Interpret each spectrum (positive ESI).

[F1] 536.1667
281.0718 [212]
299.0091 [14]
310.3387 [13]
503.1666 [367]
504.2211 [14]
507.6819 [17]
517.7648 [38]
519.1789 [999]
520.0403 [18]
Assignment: Likely siloxane background ion. A better scan would help confirm this. (p = 0.93). Retention 1716 s.

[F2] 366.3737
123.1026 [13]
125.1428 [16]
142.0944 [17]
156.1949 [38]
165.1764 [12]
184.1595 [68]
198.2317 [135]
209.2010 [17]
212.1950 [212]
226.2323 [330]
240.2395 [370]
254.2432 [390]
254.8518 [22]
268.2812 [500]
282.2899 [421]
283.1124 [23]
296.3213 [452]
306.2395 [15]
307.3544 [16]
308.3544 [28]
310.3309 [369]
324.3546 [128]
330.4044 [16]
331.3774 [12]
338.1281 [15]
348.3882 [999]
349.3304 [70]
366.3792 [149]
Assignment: Composition C24H48NO+; not identified further. A better scan would help confirm this. Some main peaks are unassigned, so the spectrum may be mixed. Retention 1720 s.

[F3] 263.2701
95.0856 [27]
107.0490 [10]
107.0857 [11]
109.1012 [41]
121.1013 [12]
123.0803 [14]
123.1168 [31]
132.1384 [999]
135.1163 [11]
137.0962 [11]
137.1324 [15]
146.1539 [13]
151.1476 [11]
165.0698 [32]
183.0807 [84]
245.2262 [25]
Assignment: Tentative composition C14H35N2O2+. (p = 0.84). Retention 1720 s.
Annotated peaks: 109.1012 C8H13+; 132.1384 C7H18NO+

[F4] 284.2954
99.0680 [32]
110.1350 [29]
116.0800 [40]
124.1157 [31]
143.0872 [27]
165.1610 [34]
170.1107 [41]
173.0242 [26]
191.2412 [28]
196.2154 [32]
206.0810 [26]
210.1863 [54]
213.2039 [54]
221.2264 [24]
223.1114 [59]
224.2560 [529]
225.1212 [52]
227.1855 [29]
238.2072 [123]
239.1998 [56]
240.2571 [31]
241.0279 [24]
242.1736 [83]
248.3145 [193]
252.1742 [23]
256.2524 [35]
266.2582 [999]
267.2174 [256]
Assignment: Tentative composition C18H38NO+. Retention 1725 s.

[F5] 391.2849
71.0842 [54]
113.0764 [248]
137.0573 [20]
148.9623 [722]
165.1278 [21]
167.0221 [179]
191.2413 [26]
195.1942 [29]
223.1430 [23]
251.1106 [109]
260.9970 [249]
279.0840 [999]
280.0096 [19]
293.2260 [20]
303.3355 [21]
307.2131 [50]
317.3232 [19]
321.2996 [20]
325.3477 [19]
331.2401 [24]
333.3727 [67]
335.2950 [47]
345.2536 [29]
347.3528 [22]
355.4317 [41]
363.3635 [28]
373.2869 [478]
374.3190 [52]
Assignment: Tentative composition C24H39O4+. A better scan would help confirm this. Some main peaks are unassigned, so the spectrum may be mixed. Retention 1729 s.

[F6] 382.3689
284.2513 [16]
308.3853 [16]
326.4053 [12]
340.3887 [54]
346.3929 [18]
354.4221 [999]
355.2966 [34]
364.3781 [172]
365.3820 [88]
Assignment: Tentative composition C24H48NO2+. Some main peaks are unassigned, so the spectrum may be mixed. Retention 1735 s.

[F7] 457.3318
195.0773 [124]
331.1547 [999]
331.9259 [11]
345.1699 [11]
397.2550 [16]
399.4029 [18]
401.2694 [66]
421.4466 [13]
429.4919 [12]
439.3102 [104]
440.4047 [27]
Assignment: Tentative composition C29H45O4+. A better scan would help confirm this. Some main peaks are unassigned, so the spectrum may be mixed. Retention 1744 s.

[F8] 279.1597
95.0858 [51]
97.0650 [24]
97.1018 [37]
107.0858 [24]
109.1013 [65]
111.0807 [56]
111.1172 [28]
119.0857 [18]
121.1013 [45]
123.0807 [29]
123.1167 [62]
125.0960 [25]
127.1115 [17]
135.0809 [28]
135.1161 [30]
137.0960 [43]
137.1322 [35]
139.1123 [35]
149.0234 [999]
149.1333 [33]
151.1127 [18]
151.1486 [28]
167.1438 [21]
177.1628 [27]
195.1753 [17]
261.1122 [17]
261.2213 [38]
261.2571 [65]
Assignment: [M+H]+ of C16H22O4; a weak lead is Octyl hydrogen phthalate, CCCCCCCCOC(=O)c1ccccc1C(=O)O or something close to it. Likely class: Benzene and substituted derivatives. (p = 0.51). Retention 1751 s.
Ranked candidates for C16H22O4 [M+H]+: 17% Octyl hydrogen phthalate, CCCCCCCCOC(=O)c1ccccc1C(=O)O; 12% MEHP, CCCCC(CC)COC(=O)c1ccccc1C(=O)O; 12% Dibutyl phthalate, CCCCOC(=O)c1ccccc1C(=O)OCCCC; 10% Diisobutyl phthalate, CC(C)COC(=O)c1ccccc1C(=O)OCC(C)C; 49% not listed
Annotated peaks: 95.0858 C7H11+; 109.1013 C8H13+; 111.0807 C7H11O+; 121.1013 C9H13+; 123.1167 C9H15+; 137.0960 C9H13O+; 149.0234 C8H5O3+

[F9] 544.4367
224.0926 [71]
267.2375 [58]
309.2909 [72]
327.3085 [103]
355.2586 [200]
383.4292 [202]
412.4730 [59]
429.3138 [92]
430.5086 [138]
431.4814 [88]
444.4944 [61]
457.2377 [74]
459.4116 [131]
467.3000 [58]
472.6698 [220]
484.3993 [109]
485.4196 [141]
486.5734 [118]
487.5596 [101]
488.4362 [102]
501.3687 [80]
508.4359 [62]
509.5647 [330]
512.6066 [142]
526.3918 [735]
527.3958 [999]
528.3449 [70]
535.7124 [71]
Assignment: Tentative composition C34H58NO4+. Retention 1754 s.

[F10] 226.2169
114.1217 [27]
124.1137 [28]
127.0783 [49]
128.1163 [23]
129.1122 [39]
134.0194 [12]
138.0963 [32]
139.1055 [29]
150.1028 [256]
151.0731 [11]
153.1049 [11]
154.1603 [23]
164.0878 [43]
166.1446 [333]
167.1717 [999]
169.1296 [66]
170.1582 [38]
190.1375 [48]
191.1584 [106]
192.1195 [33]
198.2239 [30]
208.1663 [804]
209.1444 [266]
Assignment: Tentative composition C14H28NO+. A better scan would help confirm this. Some main peaks are unassigned, so the spectrum may be mixed. Retention 1755 s.

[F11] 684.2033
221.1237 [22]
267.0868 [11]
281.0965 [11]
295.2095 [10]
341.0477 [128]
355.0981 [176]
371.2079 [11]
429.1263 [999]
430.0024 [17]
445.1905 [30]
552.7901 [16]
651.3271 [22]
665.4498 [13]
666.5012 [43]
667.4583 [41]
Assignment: Likely siloxane background ion. A better scan would help confirm this. (p = 0.93). Retention 1756 s.

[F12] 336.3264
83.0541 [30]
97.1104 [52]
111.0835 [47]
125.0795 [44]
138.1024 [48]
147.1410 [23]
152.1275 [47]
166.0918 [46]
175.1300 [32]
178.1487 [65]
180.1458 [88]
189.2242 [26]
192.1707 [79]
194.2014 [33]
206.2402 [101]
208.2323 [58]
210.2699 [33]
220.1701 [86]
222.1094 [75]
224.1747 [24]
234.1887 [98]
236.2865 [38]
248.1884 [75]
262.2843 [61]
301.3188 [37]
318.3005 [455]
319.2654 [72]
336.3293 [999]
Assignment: Tentative composition C22H42NO+. A better scan would help confirm this. Retention 1762 s.

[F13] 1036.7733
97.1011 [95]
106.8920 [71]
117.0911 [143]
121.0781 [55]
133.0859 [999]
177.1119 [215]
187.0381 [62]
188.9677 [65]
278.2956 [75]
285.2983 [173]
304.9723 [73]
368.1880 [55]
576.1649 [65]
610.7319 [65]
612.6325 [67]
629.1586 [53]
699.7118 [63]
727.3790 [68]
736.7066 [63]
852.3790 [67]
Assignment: Ion C52H110NO18+, likely [M+NH4]+ of C52H106O18; structure open. A better scan would help confirm this. (p = 0.73). Retention 1764 s.
Ranked candidates for C52H106O18 [M+NH4]+: 35% CCCCCCCCCCCCCCCCCCOCCOCCOCCOCCOCCOCCOCCOCCOCCOCCOCCOCCOCCOCCOCCOCCOCCO; 65% not listed
Annotated peaks: 97.1011 C7H13+; 117.0911 C6H13O2+; 133.0859 C6H13O3+; 177.1119 C8H17O4+; 187.0381 C11H7O3+; 368.1880 C22H26NO4+; 612.6325 C39H82NO3+

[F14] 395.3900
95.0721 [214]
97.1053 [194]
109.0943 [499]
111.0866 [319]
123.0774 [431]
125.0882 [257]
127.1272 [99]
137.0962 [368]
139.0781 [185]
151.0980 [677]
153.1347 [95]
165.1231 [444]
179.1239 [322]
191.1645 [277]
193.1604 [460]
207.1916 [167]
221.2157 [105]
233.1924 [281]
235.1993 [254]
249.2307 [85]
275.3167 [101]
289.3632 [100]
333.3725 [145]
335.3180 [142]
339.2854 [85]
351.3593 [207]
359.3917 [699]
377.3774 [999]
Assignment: Tentative composition C26H51O2+. Some main peaks are unassigned, so the spectrum may be mixed. Retention 1769 s.

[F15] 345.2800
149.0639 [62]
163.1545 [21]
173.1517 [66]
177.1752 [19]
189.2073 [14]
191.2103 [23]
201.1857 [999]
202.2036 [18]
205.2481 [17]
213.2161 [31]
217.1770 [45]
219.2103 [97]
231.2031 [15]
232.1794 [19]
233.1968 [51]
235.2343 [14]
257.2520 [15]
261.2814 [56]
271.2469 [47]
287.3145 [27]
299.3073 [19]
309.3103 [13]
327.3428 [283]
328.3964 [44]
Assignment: Composition C23H37O2+; not identified further. A better scan would help confirm this. (p = 0.93). Retention 1771 s.
Annotated peaks: 201.1857 C12H25O2+; 219.2103 C16H27+

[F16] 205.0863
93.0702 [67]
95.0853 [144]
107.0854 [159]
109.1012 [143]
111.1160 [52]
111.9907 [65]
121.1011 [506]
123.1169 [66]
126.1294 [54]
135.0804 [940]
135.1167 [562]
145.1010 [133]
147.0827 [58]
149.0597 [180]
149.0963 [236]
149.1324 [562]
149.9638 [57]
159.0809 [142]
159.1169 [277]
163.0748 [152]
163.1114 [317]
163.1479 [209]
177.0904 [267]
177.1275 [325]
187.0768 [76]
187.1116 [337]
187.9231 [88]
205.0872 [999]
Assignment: Composition C12H13O3+; not identified further. Retention 1771 s.

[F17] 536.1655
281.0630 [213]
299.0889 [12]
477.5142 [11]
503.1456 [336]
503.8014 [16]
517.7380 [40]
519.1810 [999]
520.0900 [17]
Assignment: Likely siloxane background ion. A better scan would help confirm this. (p = 0.93). Retention 1779 s.

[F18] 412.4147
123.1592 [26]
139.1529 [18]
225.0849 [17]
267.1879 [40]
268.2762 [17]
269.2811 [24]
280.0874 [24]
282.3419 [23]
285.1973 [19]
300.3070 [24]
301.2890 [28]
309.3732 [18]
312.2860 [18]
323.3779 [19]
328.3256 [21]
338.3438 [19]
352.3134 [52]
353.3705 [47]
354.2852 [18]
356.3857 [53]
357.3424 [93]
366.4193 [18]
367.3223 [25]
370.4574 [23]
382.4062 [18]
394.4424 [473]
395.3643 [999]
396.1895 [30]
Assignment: Tentative composition C26H54NO2+. A better scan would help confirm this. Some main peaks are unassigned, so the spectrum may be mixed. Retention 1780 s.

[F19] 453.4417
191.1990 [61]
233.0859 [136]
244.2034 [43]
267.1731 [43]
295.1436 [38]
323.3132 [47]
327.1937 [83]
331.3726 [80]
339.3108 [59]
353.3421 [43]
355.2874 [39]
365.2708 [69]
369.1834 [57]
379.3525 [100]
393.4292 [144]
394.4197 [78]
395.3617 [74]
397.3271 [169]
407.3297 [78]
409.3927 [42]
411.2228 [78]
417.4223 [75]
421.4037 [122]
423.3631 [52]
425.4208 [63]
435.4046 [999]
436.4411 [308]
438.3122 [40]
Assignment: Tentative composition C28H57N2O2+. A better scan would help confirm this. (p = 0.88). Retention 1781 s.
Annotated peaks: 353.3421 C23H45O2+; 395.3617 C24H47N2O2+ (C4H10 lost); 417.4223 C28H53N2+ (2 H2O lost)

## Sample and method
Sample origin: Homo sapiens
MS platform: LTQ Orbitrap Velos
Study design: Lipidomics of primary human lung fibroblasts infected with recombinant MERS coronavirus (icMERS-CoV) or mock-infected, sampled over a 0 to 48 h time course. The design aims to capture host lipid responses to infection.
Sample metadata: treatment: icMERS-CoV infection; material: primary lung fibroblasts; time: 24 h; method: lipidomics LC-MS/MS, HSST3 column, positive mode
Project: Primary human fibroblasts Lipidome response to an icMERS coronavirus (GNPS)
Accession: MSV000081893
